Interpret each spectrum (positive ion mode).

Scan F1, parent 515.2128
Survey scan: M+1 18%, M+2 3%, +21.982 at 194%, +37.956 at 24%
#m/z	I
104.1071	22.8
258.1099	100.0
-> The ion is C16H41N2O12P2+. RT 6.2 min.
Peak formulas, by exact mass: 104.1071 C5H14NO+

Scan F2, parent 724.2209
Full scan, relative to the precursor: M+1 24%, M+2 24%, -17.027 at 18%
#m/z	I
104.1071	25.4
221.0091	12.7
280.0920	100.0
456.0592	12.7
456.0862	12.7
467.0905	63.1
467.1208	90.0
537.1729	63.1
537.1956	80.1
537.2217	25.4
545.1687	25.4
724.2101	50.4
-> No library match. Formula candidates: C36H38NO15+ (100% of fragment height). By mass alone: 104.1071 C5H14NO+. Possible markers: 104.1071 (choline). RT 6.2 min.

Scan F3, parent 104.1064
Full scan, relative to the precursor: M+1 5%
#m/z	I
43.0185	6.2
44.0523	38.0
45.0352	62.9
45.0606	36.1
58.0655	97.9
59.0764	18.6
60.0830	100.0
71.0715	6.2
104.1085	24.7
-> The ion is C5H14NO+. May be an in-source fragment. Some main peaks are unassigned, so the spectrum may be mixed. RT 6.2 min.

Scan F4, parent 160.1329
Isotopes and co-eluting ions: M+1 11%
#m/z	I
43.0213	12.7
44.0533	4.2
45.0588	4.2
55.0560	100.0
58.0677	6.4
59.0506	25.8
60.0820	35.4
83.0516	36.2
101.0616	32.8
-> The ion is C8H18NO2+. A better scan would help confirm this. Some main peaks are unassigned, so the spectrum may be mixed. RT 6.2 min.

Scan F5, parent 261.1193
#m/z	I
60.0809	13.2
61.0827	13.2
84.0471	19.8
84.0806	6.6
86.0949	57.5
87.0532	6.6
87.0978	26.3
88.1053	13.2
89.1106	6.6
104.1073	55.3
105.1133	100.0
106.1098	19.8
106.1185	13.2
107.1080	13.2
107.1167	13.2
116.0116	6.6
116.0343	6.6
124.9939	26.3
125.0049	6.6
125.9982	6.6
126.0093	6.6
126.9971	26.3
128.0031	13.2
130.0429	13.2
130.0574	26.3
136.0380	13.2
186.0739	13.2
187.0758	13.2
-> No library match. No confident formula. By mass alone: 116.0343 C4H6NO3+, 105.1133 C3H13N4+, 104.1073 C5H14NO+, 86.0949 C5H12N+, 84.0806 C5H10N+, 60.0809 C3H10N+. Possible markers: 104.1073 (choline). RT 6.2 min.

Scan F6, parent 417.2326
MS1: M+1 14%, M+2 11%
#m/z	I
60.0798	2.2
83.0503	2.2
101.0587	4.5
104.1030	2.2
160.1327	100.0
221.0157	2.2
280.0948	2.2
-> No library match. Formula candidates: C18H33N4O7+ (76% of fragment height). RT 6.2 min.

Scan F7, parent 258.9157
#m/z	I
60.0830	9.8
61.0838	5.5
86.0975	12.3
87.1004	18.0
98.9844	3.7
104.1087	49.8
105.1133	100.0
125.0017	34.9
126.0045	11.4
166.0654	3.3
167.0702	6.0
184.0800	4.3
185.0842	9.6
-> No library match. No confident formula. RT 6.2 min.

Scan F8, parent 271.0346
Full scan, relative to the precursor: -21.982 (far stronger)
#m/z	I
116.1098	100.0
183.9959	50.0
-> The ion is C8H12N2NaO5S+. Another ion of the same compound would help confirm this. Some main peaks are unassigned, so the spectrum may be mixed. RT 6.3 min.

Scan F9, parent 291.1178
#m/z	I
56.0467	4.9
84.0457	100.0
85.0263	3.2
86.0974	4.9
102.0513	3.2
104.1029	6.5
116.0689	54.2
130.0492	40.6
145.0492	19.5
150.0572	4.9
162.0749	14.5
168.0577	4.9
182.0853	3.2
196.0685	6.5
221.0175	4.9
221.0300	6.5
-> C11H19N2O7+; most likely C11H18N2O7 as [M+H]+. No structure assigned. Class: Carboxylic acids and derivatives. RT 6.3 min.
Peak formulas, by exact mass: 86.0974 C5H12N+; 116.0689 C5H10NO2+ (C6H9NO5 lost); 130.0492 C5H8NO3+ (C6H11NO4 lost); 145.0492 C6H9O4+ (C5H10N2O3 lost); 162.0749 C6H12NO4+ (C5H7NO3 lost)
Chance of each structure for C11H18N2O7 [M+H]+: COC(=O)CCC(NC(=O)CCC(N)C(=O)O)C(=O)O (in silico), p=0.22; none of these, p=0.78

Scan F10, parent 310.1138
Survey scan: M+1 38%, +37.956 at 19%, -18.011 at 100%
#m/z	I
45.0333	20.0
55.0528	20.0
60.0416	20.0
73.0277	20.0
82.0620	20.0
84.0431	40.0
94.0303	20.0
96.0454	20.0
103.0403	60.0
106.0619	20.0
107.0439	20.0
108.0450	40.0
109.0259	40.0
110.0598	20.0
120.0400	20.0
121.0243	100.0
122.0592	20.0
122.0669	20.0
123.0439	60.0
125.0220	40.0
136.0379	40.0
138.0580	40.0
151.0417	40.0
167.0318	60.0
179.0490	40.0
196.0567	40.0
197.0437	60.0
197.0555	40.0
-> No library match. No confident formula. By mass alone: 108.0450 C6H6NO+, 96.0454 C5H6NO+, 73.0277 C3H5O2+, 55.0528 C4H7+, 45.0333 C2H5O+. RT 6.3 min.

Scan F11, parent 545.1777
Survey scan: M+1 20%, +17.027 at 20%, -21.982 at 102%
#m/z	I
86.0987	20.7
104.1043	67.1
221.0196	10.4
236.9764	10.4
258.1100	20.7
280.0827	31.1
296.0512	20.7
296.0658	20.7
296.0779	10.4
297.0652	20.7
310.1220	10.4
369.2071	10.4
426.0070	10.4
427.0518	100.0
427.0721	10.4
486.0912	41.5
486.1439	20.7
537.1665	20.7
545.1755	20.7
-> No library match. Formula candidates: C30H26N4NaO5+ (82% of fragment height). RT 6.3 min.

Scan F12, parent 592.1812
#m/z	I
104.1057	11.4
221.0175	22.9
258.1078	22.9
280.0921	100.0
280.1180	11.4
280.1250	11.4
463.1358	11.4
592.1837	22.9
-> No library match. Formula candidates: C31H30NO11+ (100% of fragment height). Precursor loses C5H7NO3 to 463.1358. By mass alone: 104.1057 C5H14NO+. RT 6.3 min.

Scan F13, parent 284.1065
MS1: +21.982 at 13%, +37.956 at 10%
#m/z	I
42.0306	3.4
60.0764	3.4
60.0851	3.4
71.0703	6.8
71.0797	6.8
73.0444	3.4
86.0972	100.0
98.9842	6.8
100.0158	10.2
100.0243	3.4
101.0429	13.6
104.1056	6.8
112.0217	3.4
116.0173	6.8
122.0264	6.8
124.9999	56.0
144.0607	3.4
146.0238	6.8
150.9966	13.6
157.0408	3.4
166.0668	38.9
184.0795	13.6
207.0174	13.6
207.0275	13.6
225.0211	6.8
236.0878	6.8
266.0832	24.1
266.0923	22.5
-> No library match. Formula candidates: C12H18N3O3S+ (65% of fragment height). By mass alone: 104.1056 C5H14NO+, 86.0972 C5H12N+. Possible markers: 86.0972 (leucine or isoleucine immonium). RT 6.3 min.

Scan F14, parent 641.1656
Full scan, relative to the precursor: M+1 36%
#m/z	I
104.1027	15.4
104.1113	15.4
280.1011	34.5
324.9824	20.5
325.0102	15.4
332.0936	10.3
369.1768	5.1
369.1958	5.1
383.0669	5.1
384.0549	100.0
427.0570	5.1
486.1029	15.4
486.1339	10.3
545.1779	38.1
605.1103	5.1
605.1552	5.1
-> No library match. Formula candidates: C32H35O10P2+ (84% of fragment height). RT 6.3 min.

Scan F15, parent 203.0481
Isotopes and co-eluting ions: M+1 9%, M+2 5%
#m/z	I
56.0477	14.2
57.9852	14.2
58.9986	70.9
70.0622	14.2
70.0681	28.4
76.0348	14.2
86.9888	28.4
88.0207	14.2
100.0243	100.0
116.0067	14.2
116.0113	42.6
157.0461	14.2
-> The ion is C7H11N2O3S+. A better scan would help confirm this. Some main peaks are unassigned, so the spectrum may be mixed. RT 6.3 min.

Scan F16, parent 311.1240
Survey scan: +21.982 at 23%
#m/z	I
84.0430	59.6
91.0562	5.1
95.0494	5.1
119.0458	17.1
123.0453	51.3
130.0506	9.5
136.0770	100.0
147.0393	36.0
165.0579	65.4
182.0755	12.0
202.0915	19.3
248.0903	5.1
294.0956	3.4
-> [M+H]+ of C14H18N2O6, probably Glutamyltyrosine, NC(CCC(=O)NC(Cc1ccc(O)cc1)C(=O)O)C(=O)O. RT 6.3 min.

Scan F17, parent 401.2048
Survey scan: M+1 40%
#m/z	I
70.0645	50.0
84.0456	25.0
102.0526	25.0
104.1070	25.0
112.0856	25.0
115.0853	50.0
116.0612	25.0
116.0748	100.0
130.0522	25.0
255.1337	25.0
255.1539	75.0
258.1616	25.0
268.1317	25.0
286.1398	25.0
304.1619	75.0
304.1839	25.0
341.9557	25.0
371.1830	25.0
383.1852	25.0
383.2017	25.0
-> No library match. No confident formula. By mass alone: 115.0853 C5H11N2O+, 104.1070 C5H14NO+, 84.0456 C4H6NO+, 70.0645 C4H8N+. Possible markers: 104.1070 (choline), 84.0456 (glutamate or glutamine fragment), 70.0645 (proline immonium). RT 6.3 min.

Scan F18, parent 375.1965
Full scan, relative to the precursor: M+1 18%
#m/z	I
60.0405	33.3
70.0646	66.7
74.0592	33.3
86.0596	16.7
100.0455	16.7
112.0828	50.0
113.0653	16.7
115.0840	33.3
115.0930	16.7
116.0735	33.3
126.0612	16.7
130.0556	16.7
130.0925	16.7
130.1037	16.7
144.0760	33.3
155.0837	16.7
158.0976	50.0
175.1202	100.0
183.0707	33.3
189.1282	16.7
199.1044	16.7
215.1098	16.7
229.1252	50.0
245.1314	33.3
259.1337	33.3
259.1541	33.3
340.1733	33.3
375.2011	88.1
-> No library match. No confident formula. By mass alone: 86.0596 C4H8NO+, 74.0592 C3H8NO+, 70.0646 C4H8N+. Possible markers: 70.0646 (proline immonium). RT 6.3 min.

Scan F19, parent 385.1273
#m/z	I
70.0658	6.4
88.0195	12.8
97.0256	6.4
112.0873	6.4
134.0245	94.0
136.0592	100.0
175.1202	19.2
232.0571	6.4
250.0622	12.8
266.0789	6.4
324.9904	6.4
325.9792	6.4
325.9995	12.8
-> [M+H]+ of C14H20N6O5S, probably S-adenosylhomocysteine, Nc1ncnc2c1ncn2C1OC(CSCCC(N)C(=O)O)C(O)C1O. RT 6.3 min.
Peak formulas, by exact mass: 70.0658 C4H8N+; 112.0873 C5H10N3+; 134.0245 C7H4NO2+; 136.0592 C4H10NO4+
Chance of each structure for C14H20N6O5S [M+H]+: S-adenosylhomocysteine, Nc1ncnc2c1ncn2C1OC(CSCCC(N)C(=O)O)C(O)C1O, p=0.88; none of these, p=0.12

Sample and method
Organism or sample type: Homo sapiens
Acquired on: ABI Sciex 6600 TripleTOF
Sample metadata: material: Cultured cells; genotype: wild type; strain: PLC/PRF/5 (PLC) hepatocellular carcinoma cell line; chromatography: HILIC; ACQUITY UPLC BEH Amide (100 x 2.1mm,1.7um)
Title: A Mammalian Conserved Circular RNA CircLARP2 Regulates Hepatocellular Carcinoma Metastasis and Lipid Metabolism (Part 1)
